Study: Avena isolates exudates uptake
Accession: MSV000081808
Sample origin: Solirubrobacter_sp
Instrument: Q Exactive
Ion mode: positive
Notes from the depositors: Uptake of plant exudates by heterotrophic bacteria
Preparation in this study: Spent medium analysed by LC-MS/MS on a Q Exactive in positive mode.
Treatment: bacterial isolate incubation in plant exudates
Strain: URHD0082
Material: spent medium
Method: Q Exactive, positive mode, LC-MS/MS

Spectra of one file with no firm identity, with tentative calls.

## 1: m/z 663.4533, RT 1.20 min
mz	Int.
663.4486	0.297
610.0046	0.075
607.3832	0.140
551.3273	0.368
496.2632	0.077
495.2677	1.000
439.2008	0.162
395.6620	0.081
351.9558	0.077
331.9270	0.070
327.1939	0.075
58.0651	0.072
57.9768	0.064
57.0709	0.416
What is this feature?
Fragments with one fitting formula: 58.0651 C3H8N+, 57.0709 C4H9+. Formula: undetermined. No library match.

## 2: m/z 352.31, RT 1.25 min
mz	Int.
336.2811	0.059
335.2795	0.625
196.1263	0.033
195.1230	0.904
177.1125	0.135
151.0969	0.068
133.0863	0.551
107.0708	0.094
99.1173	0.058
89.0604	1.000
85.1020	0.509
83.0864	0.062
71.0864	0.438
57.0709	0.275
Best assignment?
Fragments with one fitting formula: 107.0708 C4H11O3+, 99.1173 C7H15+, 89.0604 C4H9O2+, 85.1020 C6H13+, 83.0864 C6H11+, 71.0864 C5H11+, 57.0709 C4H9+. Formula: undetermined. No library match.

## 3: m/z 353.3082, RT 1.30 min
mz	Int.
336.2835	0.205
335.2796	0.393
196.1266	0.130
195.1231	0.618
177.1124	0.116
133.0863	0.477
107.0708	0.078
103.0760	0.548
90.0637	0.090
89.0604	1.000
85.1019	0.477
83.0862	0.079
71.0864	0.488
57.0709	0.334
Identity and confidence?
Fragments with one fitting formula: 107.0708 C4H11O3+, 103.0760 C5H11O2+, 89.0604 C4H9O2+, 85.1019 C6H13+, 83.0862 C6H11+, 71.0864 C5H11+, 57.0709 C4H9+. Formula: undetermined. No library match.

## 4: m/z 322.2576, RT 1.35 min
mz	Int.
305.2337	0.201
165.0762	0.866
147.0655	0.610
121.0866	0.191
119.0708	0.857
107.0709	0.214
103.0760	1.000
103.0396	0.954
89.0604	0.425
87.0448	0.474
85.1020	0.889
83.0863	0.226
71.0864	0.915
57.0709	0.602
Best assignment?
Fragments with one fitting formula: 121.0866 C5H13O3+, 119.0708 C5H11O3+, 107.0709 C4H11O3+, 103.0760 C5H11O2+, 103.0396 C4H7O3+, 89.0604 C4H9O2+, 87.0448 C4H7O2+, 85.1020 C6H13+, 83.0863 C6H11+, 71.0864 C5H11+, 57.0709 C4H9+. Formula: undetermined. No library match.

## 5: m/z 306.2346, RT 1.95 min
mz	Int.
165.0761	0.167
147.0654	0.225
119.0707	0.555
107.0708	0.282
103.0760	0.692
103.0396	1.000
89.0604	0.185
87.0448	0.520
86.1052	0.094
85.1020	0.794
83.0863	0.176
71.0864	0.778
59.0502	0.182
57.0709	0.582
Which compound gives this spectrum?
Fragments with one fitting formula: 103.0760 C5H11O2+, 103.0396 C4H7O3+, 89.0604 C4H9O2+, 87.0448 C4H7O2+, 85.1020 C6H13+, 83.0863 C6H11+, 71.0864 C5H11+, 59.0502 C3H7O+, 57.0709 C4H9+. Formula: undetermined. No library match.

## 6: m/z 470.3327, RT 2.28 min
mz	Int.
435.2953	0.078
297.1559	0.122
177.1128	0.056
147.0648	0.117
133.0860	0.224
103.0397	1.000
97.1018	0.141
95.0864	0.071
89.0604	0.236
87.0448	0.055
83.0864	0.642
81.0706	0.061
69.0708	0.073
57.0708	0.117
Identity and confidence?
Fragments with one fitting formula: 103.0397 C4H7O3+, 97.1018 C7H13+, 95.0864 C7H11+, 89.0604 C4H9O2+, 87.0448 C4H7O2+, 83.0864 C6H11+, 81.0706 C6H9+, 69.0708 C5H9+, 57.0708 C4H9+. Formula: undetermined. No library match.
